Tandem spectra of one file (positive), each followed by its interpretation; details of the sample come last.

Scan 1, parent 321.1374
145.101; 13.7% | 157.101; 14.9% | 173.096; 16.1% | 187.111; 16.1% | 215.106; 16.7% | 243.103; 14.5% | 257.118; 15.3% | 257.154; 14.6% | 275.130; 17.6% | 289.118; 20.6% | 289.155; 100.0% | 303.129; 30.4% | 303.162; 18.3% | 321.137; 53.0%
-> Fragments with one fitting formula: 157.101 C12H13+, 145.101 C11H13+. No formula scored well. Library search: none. Elutes at 3.6 min.

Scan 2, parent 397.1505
173.096; 28.4% C12H13O+ | 227.107; 29.5% C15H15O2+ | 231.102; 32.0% C14H15O3+ | 245.116; 30.3% C15H17O3+ | 255.102; 30.8% C16H15O3+ | 259.096; 27.8% C15H15O4+ | 273.112; 39.0% C16H17O4+ | 287.128; 29.9% C17H19O4+ | 301.107; 35.7% C17H17O5+ | 319.119; 37.5% C17H19O6+ | 333.132; 32.5% C18H21O6+ | 361.125; 28.8% | 379.134; 37.8% | 397.148; 100.0% precursor
-> Ion C19H25O9+, likely [M+H]+ of C19H24O9; structure open. (p = 0.84). Elutes at 3.6 min.

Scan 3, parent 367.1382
173.096; 25.9% C12H13O+ | 215.107; 25.4% C14H15O2+ | 229.122; 27.5% C15H17O2+ | 243.101; 32.7% C15H15O3+ | 257.117; 27.2% C16H17O3+ | 275.129; 22.8% C16H19O4+ | 289.108; 27.3% C16H17O5+ | 303.124; 32.4% C17H19O5+ | 321.134; 33.6% C17H21O6+ | 331.155; 25.2% | 335.119; 28.7% | 349.130; 35.6% | 349.168; 27.6% | 367.138; 100.0% precursor
-> Ion C18H23O8+, likely [M+H]+ of C18H22O8; structure open. (p = 0.85). Elutes at 3.6 min.

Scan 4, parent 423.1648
109.065; 25.0% C7H9O+ | 119.086; 20.9% C9H11+ | 271.133; 20.9% C17H19O3+ | 281.117; 22.2% C18H17O3+ | 299.128; 32.8% C18H19O4+ | 313.144; 21.3% C19H21O4+ | 327.124; 26.1% C19H19O5+ | 341.139; 22.1% C20H21O5+ | 345.135; 29.9% | 359.151; 24.5% | 387.140; 29.4% | 391.149; 31.3% | 405.157; 46.2% | 423.166; 100.0% precursor
-> Ion formula probably C21H27O9+. (p = 0.87). Elutes at 3.6 min.

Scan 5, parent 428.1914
269.117; 33.2% C17H17O3+ | 287.128; 39.0% C17H19O4+ | 301.143; 29.6% C18H21O4+ | 315.123; 46.3% C18H19O5+ | 329.138; 48.6% C19H21O5+ | 333.134; 44.6% C18H21O6+ | 347.149; 63.8% C19H23O6+ | 361.129; 38.2% C19H21O7+ | 365.161; 31.8% | 375.144; 67.7% C20H23O7+ | 393.116; 32.6% | 393.157; 100.0% | 411.170; 48.8% | 428.190; 30.0% precursor
-> Ion C20H30NO9+, likely [M+NH4]+ of C20H26O9; structure open. (p = 0.96). Elutes at 3.6 min.

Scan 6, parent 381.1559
105.070; 26.8% C8H9+ | 215.107; 26.6% C14H15O2+ | 229.122; 28.2% C15H17O2+ | 257.117; 37.3% C16H17O3+ | 271.133; 27.5% C17H19O3+ | 285.113; 28.3% | 299.128; 31.4% | 303.124; 27.5% C18H15N4O+ | 317.139; 38.1% C19H17N4O+ | 345.134; 31.3% C20H17N4O2+ | 349.095; 41.5% | 349.138; 41.8% | 363.147; 46.9% | 381.156; 100.0% precursor
-> Ion formula probably C20H21N4O4+. (p = 0.54). Elutes at 3.6 min.

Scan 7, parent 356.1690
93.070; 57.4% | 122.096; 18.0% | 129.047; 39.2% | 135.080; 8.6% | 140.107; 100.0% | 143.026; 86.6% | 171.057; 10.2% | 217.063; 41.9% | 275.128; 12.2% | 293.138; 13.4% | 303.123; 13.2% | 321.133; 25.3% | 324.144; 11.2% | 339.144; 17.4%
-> Likely metal adduct ion. (p = 0.54). Elutes at 3.6 min.

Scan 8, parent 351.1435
185.096; 23.1% C13H13O+ | 199.111; 23.9% C14H15O+ | 227.107; 27.0% C15H15O2+ | 231.100; 21.8% | 245.116; 25.3% | 259.133; 25.4% C16H19O3+ | 273.115; 29.7% | 287.128; 40.2% C17H19O4+ | 287.164; 21.8% | 301.116; 25.7% | 305.140; 27.7% | 319.125; 33.6% | 333.140; 60.6% | 351.145; 100.0% precursor
-> Ion C18H23O7+, likely [M+H]+ of C18H22O7; structure open. (p = 0.95). Elutes at 3.6 min.

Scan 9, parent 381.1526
173.096; 26.3% C12H13O+ | 215.107; 29.6% C14H15O2+ | 243.101; 26.5% C15H15O3+ | 257.117; 37.3% C16H17O3+ | 271.133; 26.6% C17H19O3+ | 285.112; 27.7% C17H17O4+ | 299.128; 26.3% C18H19O4+ | 303.124; 29.8% | 317.139; 37.6% C18H21O5+ | 335.150; 26.6% C18H23O6+ | 345.134; 30.8% C19H21O6+ | 349.137; 40.5% | 363.147; 43.3% | 381.155; 100.0% precursor
-> Ion C19H25O8+, likely [M+H]+ of C19H24O8; structure open. (p = 0.90). Elutes at 3.6 min.

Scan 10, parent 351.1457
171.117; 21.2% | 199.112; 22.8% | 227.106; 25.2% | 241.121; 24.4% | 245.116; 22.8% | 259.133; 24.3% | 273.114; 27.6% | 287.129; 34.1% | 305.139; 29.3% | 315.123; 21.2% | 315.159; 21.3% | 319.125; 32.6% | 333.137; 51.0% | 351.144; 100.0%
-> Reads as calcium adduct ion (CaC12H29N3O4S+). (p = 0.58). Elutes at 3.6 min.

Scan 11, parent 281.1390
119.086; 49.1% C9H11+ | 133.101; 52.5% C10H13+ | 147.080; 47.0% C10H11O+ | 161.096; 70.1% C11H13O+ | 175.075; 62.9% C11H11O2+ | 175.111; 64.6% C12H15O+ | 189.091; 66.8% C12H13O2+ | 203.106; 72.5% C13H15O2+ | 217.122; 81.8% C14H17O2+ | 221.114; 57.4% | 235.132; 48.4% | 245.117; 51.3% C15H17O3+ | 263.128; 100.0% C15H19O4+ | 281.136; 91.2% precursor
-> Ion C15H21O5+, likely [M+H]+ of C15H20O5; structure open. (p = 0.88). Elutes at 3.7 min.

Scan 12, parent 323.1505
145.101; 24.0% C11H13+ | 189.091; 26.9% C12H13O2+ | 199.112; 25.1% C14H15O+ | 203.106; 31.0% C13H15O2+ | 217.122; 31.6% C14H17O2+ | 231.100; 25.1% | 245.116; 29.2% | 259.133; 31.7% C16H19O3+ | 277.144; 24.1% C16H21O4+ | 287.129; 24.5% C17H19O4+ | 287.167; 48.1% | 291.134; 33.4% | 305.140; 43.9% | 323.149; 100.0% precursor
-> Ion C17H23O6+, likely [M+H]+ of C17H22O6; structure open. (p = 0.89). Elutes at 3.7 min.

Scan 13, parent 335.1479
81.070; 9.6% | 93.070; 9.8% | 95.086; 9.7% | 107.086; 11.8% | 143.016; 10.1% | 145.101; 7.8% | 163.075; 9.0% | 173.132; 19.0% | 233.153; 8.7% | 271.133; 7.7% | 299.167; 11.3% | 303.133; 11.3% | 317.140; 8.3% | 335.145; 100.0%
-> Fragments with one fitting formula: 173.132 C13H17+, 145.101 C11H13+, 107.086 C8H11+, 95.086 C7H11+, 93.070 C7H9+, 81.070 C6H9+. No formula scored well. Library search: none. Elutes at 3.7 min.

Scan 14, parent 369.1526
113.060; 56.6% C6H9O2+ | 203.106; 46.5% C13H15O2+ | 227.107; 44.6% C15H15O2+ | 231.101; 55.3% C14H15O3+ | 245.117; 62.3% C15H17O3+ | 273.112; 77.8% C16H17O4+ | 287.128; 45.2% C17H19O4+ | 291.123; 65.1% C16H19O5+ | 305.139; 59.3% C17H21O5+ | 319.119; 47.1% C17H19O6+ | 333.133; 60.3% C18H21O6+ | 337.095; 82.2% | 351.145; 62.6% C18H23O7+ | 369.153; 100.0% precursor
-> Ion C18H25O8+, likely [M+H]+ of C18H24O8; structure open. (p = 0.92). Elutes at 3.7 min.

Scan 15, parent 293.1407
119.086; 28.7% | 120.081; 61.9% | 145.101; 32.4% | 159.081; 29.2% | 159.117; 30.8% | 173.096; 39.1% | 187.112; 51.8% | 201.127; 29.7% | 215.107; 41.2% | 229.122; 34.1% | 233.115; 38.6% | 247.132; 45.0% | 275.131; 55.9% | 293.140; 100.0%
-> Reads as calcium adduct ion (CaC13H26O3Na+). (p = 0.51). Elutes at 3.8 min.

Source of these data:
Source given for the study: environmental samples
Acquired on: Q Exactive
Sample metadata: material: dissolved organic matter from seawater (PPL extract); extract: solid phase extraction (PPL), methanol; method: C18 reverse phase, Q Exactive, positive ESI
Study: Lab ETNP 2017 and 2018
